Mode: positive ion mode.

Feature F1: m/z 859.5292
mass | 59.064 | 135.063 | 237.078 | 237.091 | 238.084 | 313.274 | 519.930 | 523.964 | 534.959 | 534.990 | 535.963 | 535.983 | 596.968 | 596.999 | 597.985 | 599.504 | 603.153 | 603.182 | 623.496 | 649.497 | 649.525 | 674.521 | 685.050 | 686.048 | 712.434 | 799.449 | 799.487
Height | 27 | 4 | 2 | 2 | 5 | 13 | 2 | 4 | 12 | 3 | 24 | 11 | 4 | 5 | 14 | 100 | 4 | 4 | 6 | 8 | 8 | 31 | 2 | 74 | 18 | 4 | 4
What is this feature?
A weak lead: PI 36:4, C45H79O13P, [M+H]+. RT = 325 s

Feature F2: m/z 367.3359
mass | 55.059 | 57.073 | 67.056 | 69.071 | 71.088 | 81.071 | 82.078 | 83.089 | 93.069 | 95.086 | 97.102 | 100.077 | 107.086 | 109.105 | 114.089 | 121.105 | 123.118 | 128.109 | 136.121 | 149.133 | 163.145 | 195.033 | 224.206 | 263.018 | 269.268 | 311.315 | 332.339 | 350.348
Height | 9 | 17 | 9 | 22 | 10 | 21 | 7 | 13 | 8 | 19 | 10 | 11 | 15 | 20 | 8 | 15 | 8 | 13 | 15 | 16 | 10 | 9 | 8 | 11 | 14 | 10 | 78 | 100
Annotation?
Small ions: 149.133 C11H17+, 123.118 C9H15+, 107.086 C8H11+, 100.077 C5H10NO+, 97.102 C7H13+, 95.086 C7H11+, 81.071 C6H9+, 69.071 C5H9+. RT = 326 s

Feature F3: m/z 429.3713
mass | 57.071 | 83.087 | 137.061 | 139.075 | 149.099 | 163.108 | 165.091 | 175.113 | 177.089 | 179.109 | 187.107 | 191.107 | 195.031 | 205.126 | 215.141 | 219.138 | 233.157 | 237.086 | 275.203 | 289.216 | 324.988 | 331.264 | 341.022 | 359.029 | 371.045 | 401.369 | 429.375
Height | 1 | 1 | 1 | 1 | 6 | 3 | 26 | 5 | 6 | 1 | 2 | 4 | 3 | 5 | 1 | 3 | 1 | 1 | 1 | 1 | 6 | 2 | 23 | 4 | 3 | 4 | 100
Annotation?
The ion is C29H49O2+. RT = 334 s

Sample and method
Sample metadata: method: positive ion mode; run type: pooled QC
Study: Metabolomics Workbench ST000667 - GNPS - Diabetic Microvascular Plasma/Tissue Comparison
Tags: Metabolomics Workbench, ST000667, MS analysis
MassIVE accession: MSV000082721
